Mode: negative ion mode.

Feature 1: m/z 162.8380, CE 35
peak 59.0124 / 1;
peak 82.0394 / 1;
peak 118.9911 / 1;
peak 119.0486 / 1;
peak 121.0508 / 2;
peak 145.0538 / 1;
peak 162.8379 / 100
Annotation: No formula scored well. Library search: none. Observed at 639 s.

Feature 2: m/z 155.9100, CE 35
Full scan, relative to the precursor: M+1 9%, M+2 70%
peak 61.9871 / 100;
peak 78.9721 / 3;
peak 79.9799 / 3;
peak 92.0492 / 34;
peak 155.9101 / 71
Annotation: Likely inorganic or metal-containing ion. (p = 0.80). Observed at 639 s.

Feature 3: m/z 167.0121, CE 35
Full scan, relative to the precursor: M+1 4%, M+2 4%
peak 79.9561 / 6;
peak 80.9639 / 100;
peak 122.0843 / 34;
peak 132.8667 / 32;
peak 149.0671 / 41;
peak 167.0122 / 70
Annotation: Likely inorganic or metal-containing ion. (p = 0.80). Observed at 640 s.

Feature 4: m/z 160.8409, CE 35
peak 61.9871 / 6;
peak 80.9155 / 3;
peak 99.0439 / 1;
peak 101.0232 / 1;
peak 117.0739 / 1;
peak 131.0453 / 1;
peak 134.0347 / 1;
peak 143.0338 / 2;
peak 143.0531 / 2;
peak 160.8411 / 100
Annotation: Likely inorganic or metal-containing ion. (p = 0.80). Observed at 641 s.

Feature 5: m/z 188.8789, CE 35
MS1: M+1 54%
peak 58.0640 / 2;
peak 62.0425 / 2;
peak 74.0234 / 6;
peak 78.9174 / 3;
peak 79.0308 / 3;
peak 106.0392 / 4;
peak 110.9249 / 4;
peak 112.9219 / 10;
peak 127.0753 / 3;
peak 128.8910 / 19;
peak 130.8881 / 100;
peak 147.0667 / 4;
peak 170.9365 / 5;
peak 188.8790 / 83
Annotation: Likely inorganic or metal-containing ion. (p = 0.80). Observed at 643 s.

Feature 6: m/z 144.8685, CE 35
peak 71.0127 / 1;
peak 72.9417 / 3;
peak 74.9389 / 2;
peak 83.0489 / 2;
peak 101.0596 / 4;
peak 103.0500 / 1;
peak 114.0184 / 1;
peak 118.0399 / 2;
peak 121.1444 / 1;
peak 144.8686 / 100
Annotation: No formula scored well. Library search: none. Observed at 644 s.

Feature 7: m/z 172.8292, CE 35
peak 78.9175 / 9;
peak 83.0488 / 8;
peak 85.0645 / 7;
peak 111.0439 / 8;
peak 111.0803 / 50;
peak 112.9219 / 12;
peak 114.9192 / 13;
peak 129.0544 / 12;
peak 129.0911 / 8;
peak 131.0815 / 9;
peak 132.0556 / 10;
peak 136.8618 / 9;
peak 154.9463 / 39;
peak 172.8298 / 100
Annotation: No formula scored well. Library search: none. The spectrum may be mixed. Observed at 646 s.

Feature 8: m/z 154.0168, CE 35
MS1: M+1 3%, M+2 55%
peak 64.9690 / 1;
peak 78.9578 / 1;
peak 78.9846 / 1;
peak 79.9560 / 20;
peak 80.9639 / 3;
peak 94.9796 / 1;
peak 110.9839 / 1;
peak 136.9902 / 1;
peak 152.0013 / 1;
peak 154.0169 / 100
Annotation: Likely inorganic or metal-containing ion. (p = 0.80). Observed at 648 s.

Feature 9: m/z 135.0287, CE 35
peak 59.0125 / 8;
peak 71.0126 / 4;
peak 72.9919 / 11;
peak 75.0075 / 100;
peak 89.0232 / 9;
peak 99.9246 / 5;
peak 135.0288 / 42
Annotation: Precursor loses C2H4O2 to 75.0075. Low-mass fragments fit 89.0232 C3H5O3-, 75.0075 C2H3O3-, 72.9919 C2HO3-. No formula scored well. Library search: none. The spectrum may be mixed. Observed at 648 s.

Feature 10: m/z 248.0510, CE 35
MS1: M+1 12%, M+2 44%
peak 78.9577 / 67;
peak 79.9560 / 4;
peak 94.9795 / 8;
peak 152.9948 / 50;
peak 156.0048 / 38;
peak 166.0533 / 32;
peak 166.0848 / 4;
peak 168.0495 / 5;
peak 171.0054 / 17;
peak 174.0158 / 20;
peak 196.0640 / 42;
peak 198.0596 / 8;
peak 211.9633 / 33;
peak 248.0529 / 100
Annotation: Likely inorganic or metal-containing ion. A better scan would help confirm this. (p = 0.78). Observed at 649 s.

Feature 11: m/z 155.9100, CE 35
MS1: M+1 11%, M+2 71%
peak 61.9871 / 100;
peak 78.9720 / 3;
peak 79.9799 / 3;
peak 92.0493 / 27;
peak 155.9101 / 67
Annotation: Likely inorganic or metal-containing ion. (p = 0.80). Observed at 651 s.

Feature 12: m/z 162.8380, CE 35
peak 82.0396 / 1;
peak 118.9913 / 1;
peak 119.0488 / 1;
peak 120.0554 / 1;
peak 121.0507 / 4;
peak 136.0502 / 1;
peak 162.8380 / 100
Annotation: No formula scored well. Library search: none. Observed at 651 s.

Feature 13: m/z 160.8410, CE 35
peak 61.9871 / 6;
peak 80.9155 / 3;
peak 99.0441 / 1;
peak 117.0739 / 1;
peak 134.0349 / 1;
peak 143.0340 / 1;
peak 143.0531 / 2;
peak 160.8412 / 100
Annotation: Likely inorganic or metal-containing ion. (p = 0.80). Observed at 652 s.

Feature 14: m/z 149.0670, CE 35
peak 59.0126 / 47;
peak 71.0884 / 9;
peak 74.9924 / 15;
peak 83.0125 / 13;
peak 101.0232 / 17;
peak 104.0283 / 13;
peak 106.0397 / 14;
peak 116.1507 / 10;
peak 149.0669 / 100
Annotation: No formula scored well. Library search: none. The spectrum may be mixed. Observed at 654 s.

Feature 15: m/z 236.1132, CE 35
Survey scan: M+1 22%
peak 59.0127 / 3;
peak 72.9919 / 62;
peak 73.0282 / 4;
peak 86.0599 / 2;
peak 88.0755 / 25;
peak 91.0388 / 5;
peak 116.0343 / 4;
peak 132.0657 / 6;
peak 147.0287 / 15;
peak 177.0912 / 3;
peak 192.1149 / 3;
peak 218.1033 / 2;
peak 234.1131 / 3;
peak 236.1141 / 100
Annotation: Tentative formulas, best first: C9H18NO6- (57% of fragment height). Top candidate: [M-H]- of C9H19NO6. Assuming C9H18NO6-: assigned ions: 147.0287 C5H7O5-, 132.0657 C5H10NO3-, 116.0343 C4H6NO3-, 91.0388 C3H7O3-, 88.0755 C4H10NO-, 73.0282 C3H5O2-, 72.9919 C2HO3-, 59.0127 C2H3O2-. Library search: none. Observed at 655 s.

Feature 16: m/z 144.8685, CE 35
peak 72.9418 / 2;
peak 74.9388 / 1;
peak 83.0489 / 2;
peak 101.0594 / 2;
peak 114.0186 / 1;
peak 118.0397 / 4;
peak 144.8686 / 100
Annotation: No formula scored well. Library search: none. Observed at 656 s.

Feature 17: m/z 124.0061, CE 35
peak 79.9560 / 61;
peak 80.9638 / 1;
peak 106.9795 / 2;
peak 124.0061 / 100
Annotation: Likely inorganic or metal-containing ion. (p = 0.80). Observed at 657 s.

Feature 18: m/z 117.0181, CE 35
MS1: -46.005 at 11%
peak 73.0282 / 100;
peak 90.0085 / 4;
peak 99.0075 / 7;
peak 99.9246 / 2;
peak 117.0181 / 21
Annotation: Precursor loses CO2 to 73.0282. Low-mass fragments fit 99.0075 C4H3O3-. No formula scored well. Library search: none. Observed at 657 s.

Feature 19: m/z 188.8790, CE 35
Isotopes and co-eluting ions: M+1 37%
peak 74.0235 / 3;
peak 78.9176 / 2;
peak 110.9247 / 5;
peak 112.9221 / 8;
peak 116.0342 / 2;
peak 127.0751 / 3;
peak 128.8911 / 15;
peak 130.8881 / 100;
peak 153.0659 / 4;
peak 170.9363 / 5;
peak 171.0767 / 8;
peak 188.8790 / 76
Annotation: Likely inorganic or metal-containing ion. (p = 0.80). Observed at 658 s.

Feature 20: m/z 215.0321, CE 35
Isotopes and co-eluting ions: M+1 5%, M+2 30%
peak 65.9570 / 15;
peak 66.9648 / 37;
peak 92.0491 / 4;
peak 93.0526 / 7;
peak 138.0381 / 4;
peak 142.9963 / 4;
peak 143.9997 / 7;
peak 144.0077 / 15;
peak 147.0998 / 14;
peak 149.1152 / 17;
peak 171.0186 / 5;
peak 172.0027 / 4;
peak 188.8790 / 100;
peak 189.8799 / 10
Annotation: Ion formula probably C6H12ClO6-. This ion alone may not settle the call. Observed at 658 s.

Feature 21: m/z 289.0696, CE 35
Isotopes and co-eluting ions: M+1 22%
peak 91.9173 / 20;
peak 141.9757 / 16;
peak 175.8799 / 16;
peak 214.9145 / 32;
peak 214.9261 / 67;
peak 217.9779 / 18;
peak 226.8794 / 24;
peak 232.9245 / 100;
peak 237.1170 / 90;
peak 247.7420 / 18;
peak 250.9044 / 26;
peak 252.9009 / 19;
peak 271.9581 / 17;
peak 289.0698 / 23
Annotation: Likely inorganic or metal-containing ion. A better scan would help confirm this. (p = 0.78). Observed at 660 s.

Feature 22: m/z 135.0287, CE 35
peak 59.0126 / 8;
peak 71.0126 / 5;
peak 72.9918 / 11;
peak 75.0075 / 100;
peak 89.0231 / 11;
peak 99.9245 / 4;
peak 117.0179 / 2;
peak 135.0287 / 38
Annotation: Precursor loses C2H4O2 to 75.0075. Low-mass fragments fit 89.0231 C3H5O3-, 75.0075 C2H3O3-. No formula scored well. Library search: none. The spectrum may be mixed. Observed at 660 s.

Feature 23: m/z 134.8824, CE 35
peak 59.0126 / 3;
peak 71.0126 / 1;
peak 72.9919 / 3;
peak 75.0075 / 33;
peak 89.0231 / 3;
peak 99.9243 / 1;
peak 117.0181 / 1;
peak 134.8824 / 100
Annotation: No formula scored well. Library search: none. The spectrum may be mixed. Observed at 661 s.

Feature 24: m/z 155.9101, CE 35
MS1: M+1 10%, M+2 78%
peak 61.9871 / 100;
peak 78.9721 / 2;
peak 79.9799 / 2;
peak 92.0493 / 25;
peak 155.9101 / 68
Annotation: Likely inorganic or metal-containing ion. (p = 0.80). Observed at 662 s.

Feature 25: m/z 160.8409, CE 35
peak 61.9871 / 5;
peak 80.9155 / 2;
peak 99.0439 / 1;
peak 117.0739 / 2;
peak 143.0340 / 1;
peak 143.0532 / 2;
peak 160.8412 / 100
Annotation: Likely inorganic or metal-containing ion. A better scan would help confirm this. (p = 0.78). Observed at 664 s.

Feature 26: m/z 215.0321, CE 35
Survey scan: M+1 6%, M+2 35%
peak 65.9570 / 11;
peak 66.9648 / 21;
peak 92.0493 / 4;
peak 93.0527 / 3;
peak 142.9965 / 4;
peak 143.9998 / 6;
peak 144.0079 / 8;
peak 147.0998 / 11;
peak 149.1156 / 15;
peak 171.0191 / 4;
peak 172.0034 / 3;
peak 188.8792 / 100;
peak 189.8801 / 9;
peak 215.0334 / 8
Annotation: Ion formula probably C6H12ClO6-. This ion alone may not settle the call. Observed at 669 s.

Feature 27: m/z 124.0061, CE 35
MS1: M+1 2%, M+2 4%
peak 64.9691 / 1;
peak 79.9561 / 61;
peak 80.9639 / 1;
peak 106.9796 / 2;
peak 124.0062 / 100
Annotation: Likely inorganic or metal-containing ion. (p = 0.80). Observed at 671 s.

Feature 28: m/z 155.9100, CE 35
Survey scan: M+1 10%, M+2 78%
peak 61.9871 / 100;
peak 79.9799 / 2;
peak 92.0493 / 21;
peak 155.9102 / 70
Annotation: Likely inorganic or metal-containing ion. (p = 0.80). Observed at 674 s.

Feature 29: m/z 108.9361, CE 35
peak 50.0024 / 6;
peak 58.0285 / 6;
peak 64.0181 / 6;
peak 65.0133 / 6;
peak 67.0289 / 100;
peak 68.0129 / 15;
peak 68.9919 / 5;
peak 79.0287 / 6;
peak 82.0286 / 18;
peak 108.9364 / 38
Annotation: No formula scored well. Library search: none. Observed at 674 s.

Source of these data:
MS platform: Q Exactive
This injection: material: marine particulate matter on filter; dose: 90 nM; time: 48 hours; latitude and longitude as deposited: 48.15 N, 123.01 W; treatment: 13C7,15N-labelled homarine; setting: Puget Sound seawater, 8 m depth, summer; method: HILIC negative mode DDA
Project: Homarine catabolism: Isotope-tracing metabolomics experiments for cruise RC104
